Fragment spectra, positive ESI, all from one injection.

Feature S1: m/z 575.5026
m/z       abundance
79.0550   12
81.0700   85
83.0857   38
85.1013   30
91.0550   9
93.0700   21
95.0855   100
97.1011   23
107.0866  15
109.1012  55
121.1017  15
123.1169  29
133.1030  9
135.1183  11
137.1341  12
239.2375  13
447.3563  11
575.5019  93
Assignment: Ion formula probably C37H67O4+. The call may need more than this one scan. Elutes at 5.4 min.
Peak formulas, by exact mass: 79.0550: C6H7+; 81.0700: C6H9+; 83.0857: C6H11+; 85.1013: C6H13+; 91.0550: C7H7+; 93.0700: C7H9+; 95.0855: C7H11+; 97.1011: C7H13+; 107.0866: C8H11+; 109.1012: C8H13+; 121.1017: C9H13+; 123.1169: C9H15+; 239.2375: C16H31O+; 575.5019: C37H67O4+ (precursor)

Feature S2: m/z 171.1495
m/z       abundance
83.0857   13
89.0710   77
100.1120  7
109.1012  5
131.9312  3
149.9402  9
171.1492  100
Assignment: Ion C9H19N2O+, likely [M+H]+ of C9H18N2O; structure open. This scan alone may not settle the call. Elutes at 5.5 min.
Peak formulas, by exact mass: 83.0857: C6H11+ (loss of C3H8N2O); 89.0710: C3H9N2O+ (loss of C6H10); 100.1120: C6H14N+ (loss of C3H5NO); 109.1012: C8H13+ (loss of CH6N2O); 171.1492: C9H19N2O+ (precursor)
Candidates for C9H18N2O [M+H]+, with the chance of each: 0.08 2-amino-N-cyclohexylpropanamide, CC(N)C(=O)NC1CCCCC1; 0.04 3-amino-N-cyclohexylpropanamide, NCCC(=O)NC1CCCCC1; 0.03 3-(cyclohexylamino)propanamide, NC(=O)CCNC1CCCCC1; 0.85 not listed

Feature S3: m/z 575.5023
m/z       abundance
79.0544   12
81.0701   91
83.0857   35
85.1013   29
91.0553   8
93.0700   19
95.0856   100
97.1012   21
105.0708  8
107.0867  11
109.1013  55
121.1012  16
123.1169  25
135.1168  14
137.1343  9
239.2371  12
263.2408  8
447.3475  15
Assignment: Ranked ion formulas (unconfirmed): C37H67O4+ (score 0.56, explains 87%). Assuming C37H67O4+: fragments: 447.3475 C28H47O4+, 239.2371 C16H31O+, 135.1168 C10H15+, 123.1169 C9H15+, 121.1012 C9H13+, 109.1013 C8H13+, 105.0708 C8H9+, 97.1012 C7H13+, 95.0856 C7H11+, 93.0700 C7H9+, 91.0553 C7H7+, 85.1013 C6H13+, 83.0857 C6H11+, 81.0701 C6H9+, 79.0544 C6H7+. Elutes at 5.5 min.

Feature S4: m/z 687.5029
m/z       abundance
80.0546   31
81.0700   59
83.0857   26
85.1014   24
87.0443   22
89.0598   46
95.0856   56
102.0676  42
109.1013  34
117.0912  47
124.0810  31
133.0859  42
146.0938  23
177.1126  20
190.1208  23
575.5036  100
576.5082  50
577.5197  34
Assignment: Ion formula probably C36H72NaO10+. This ion alone may not settle the call. Elutes at 5.6 min.
Peak formulas, by exact mass: 81.0700: C6H9+; 83.0857: C6H11+; 85.1014: C6H13+; 87.0443: C4H7O2+; 95.0856: C7H11+; 109.1013: C8H13+; 117.0912: C6H13O2+; 575.5036: C35H68NaO4+

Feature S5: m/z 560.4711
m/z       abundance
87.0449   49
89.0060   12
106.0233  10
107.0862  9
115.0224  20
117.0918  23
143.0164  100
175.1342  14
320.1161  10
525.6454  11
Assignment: Tentatively dodecyl 3-(3-oxo-3-tetradecoxypropyl)sulfanylpropanoate, CCCCCCCCCCCCCCOC(=O)CCSCCC(=O)OCCCCCCCCCCCC or a related isomer (C32H62O4S, [M+NH4]+). This scan alone may not settle the call. Elutes at 5.6 min.
Peak formulas, by exact mass: 87.0449: C4H7O2+; 89.0060: C3H5OS+; 107.0862: C8H11+; 117.0918: C6H13O2+; 143.0164: C6H7O2S+
Candidates for C32H62O4S [M+NH4]+, with the chance of each: 0.61 dodecyl 3-(3-oxo-3-tetradecoxypropyl)sulfanylpropanoate, CCCCCCCCCCCCCCOC(=O)CCSCCC(=O)OCCCCCCCCCCCC; 0.39 not listed

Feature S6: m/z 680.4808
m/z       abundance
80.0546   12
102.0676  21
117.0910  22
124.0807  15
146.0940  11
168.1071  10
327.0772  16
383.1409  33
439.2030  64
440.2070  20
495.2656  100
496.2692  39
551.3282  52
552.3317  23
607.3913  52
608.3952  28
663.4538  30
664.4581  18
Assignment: [M+NH4]+ of C42H63O4P, probably Tris(2,4-di-tert-butylphenyl)phosphate, CC(C)(C)c1ccc(OP(=O)(Oc2ccc(C(C)(C)C)cc2C(C)(C)C)Oc2ccc(C(C)(C)C)cc2C(C)(C)C)c(C(C)(C)C)c1. Likely class: Organic phosphoric acids and derivatives. Elutes at 5.8 min.
Peak formulas, by exact mass: 327.0772: C18H16O4P+; 383.1409: C22H24O4P+; 439.2030: C26H32O4P+; 495.2656: C30H40O4P+; 551.3282: C34H48O4P+; 607.3913: C38H56O4P+ (loss of C4H11N); 663.4538: C42H64O4P+ (loss of NH3); 664.4581: C42H65O4P+•
Candidates for C42H63O4P [M+NH4]+, with the chance of each: 0.82 Tris(2,4-di-tert-butylphenyl)phosphate, CC(C)(C)c1ccc(OP(=O)(Oc2ccc(C(C)(C)C)cc2C(C)(C)C)Oc2ccc(C(C)(C)C)cc2C(C)(C)C)c(C(C)(C)C)c1; 0.18 not listed

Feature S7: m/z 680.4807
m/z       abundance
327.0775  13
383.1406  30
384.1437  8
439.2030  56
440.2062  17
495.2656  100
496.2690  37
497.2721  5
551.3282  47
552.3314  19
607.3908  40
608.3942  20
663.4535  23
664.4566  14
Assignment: [M+NH4]+ of C42H63O4P, probably Tris(2,4-di-tert-butylphenyl)phosphate, CC(C)(C)c1ccc(OP(=O)(Oc2ccc(C(C)(C)C)cc2C(C)(C)C)Oc2ccc(C(C)(C)C)cc2C(C)(C)C)c(C(C)(C)C)c1. Likely class: Organic phosphoric acids and derivatives. Elutes at 6.0 min.
Peak formulas, by exact mass: 327.0775: C18H16O4P+; 383.1406: C22H24O4P+; 439.2030: C26H32O4P+; 495.2656: C30H40O4P+; 551.3282: C34H48O4P+; 607.3908: C38H56O4P+ (loss of C4H11N); 663.4535: C42H64O4P+ (loss of NH3)
Candidates for C42H63O4P [M+NH4]+, with the chance of each: 0.86 Tris(2,4-di-tert-butylphenyl)phosphate, CC(C)(C)c1ccc(OP(=O)(Oc2ccc(C(C)(C)C)cc2C(C)(C)C)Oc2ccc(C(C)(C)C)cc2C(C)(C)C)c(C(C)(C)C)c1; 0.14 not listed

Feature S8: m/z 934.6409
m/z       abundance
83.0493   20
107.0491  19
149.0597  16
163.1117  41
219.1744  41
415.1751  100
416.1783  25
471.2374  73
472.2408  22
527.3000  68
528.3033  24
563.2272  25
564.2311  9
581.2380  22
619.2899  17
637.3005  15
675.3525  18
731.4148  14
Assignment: [M+NH4]+ of C56H84O10, probably CC(C)(C)c1cc(CCC(=O)OCC(CO)(COC(=O)CCc2cc(C(C)(C)C)c(O)c(C(C)(C)C)c2)COC(=O)CCc2cc(C(C)(C)C)c(O)c(C(C)(C)C)c2)cc(C(C)(C)C)c1O. Elutes at 6.0 min.
Peak formulas, by exact mass: 83.0493: C5H7O+; 107.0491: C7H7O+ hydroxybenzyl; 149.0597: C9H9O2+; 163.1117: C11H15O+; 219.1744: C15H23O+ (*Cc1cc(C(C)(C)C)c(O)c(C(C)(C)C)c1); 415.1751: C23H27O7+; 471.2374: C27H35O7+; 527.3000: C31H43O7+; 581.2380: C32H37O10+; 637.3005: C36H45O10+
Candidates for C56H84O10 [M+NH4]+, with the chance of each: 0.75 CC(C)(C)c1cc(CCC(=O)OCC(CO)(COC(=O)CCc2cc(C(C)(C)C)c(O)c(C(C)(C)C)c2)COC(=O)CCc2cc(C(C)(C)C)c(O)c(C(C)(C)C)c2)cc(C(C)(C)C)c1O; 0.25 not listed

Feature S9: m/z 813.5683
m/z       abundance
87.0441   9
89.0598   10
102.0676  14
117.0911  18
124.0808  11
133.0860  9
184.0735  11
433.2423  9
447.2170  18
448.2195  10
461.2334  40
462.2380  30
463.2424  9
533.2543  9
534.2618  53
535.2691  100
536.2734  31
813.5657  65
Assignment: Unassigned. Elutes at 6.2 min.

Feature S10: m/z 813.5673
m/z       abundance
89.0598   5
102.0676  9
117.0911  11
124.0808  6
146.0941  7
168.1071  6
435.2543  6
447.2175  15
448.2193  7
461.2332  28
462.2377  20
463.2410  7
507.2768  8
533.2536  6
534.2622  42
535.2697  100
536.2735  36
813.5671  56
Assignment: Unknown. Elutes at 6.3 min.

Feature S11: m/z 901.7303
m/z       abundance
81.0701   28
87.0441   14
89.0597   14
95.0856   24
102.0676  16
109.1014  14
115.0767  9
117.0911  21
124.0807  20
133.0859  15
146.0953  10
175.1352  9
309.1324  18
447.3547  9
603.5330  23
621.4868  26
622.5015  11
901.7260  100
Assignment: Ion formula probably C57H98NaO6+. Elutes at 6.4 min.
Peak formulas, by exact mass: 81.0701: C6H9+; 87.0441: C4H7O2+; 95.0856: C7H11+; 109.1014: C8H13+; 117.0911: C6H13O2+; 901.7260: C57H98NaO6+ (precursor)

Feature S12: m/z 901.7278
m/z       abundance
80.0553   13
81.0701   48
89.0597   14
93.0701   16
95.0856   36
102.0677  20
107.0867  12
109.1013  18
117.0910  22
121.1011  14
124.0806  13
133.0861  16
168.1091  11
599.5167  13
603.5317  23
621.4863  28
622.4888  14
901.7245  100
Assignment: Ion formula probably C57H98NaO6+. Elutes at 6.5 min.
Peak formulas, by exact mass: 81.0701: C6H9+; 93.0701: C7H9+; 95.0856: C7H11+; 109.1013: C8H13+; 117.0910: C6H13O2+; 121.1011: C9H13+; 901.7245: C57H98NaO6+ (precursor)

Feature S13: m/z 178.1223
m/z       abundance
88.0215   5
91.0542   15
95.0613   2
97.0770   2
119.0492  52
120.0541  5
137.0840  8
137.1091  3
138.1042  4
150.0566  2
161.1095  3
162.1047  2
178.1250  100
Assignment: Neutral losses: C3H9N to 119.0492. Ranked ion formulas (unconfirmed): C11H16NO+ (score 0.64, explains 56%). If right, neutral C11H15NO, [M+H]+. Assuming C11H16NO+: fragment formulas: 119.0492 C8H7O+, 91.0542 C7H7+. Elutes at 6.5 min.

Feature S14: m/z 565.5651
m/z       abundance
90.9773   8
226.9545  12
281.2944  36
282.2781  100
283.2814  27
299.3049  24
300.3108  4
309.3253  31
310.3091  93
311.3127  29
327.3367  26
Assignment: Likely N-[2-(hexadecanoylamino)ethyl]octadecanamide, CCCCCCCCCCCCCCCCCC(=O)NCCNC(=O)CCCCCCCCCCCCCCC or a close isomer (C36H72N2O2, [M+H]+). Likely class: Fatty Acyls. Elutes at 6.5 min.
Peak formulas, by exact mass: 281.2944: C18H37N2+; 282.2781: C18H36NO+; 299.3049: C18H39N2O+; 309.3253: C20H41N2+; 310.3091: C20H40NO+; 327.3367: C20H43N2O+
Candidates for C36H72N2O2 [M+H]+, with the chance of each: 0.73 N-[2-(hexadecanoylamino)ethyl]octadecanamide, CCCCCCCCCCCCCCCCCC(=O)NCCNC(=O)CCCCCCCCCCCCCCC; 0.27 not listed

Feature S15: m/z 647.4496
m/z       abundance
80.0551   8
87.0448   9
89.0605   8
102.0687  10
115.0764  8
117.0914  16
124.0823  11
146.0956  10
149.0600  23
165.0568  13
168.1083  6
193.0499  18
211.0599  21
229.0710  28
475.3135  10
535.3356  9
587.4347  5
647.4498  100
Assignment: Ion formula probably C36H64NaO8+. This scan alone may not settle the call. Elutes at 6.6 min.
Peak formulas, by exact mass: 87.0448: C4H7O2+; 115.0764: C6H11O2+; 117.0914: C6H13O2+; 149.0600: C9H9O2+; 193.0499: C10H9O4+; 211.0599: C10H11O5+; 229.0710: C10H13O6+; 587.4347: C36H59O6+ (loss of H5NaO2); 647.4498: C36H64NaO8+ (precursor)

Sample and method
Source: Zea mays
Instrument: Q-Exactive
Preparation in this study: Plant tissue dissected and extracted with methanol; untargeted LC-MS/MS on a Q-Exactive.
Study design: Corn tissue was incubated with Bacillus subtilis and compared with untreated control corn. Plant tissues were dissected and extracted with methanol for untargeted LC-MS/MS profiling, with samples arranged in multi-well plates.
Material: corn plant tissue
Extract: methanol
Treatment: untreated control
Data set: Corn-Bacillus Interaction V
Repository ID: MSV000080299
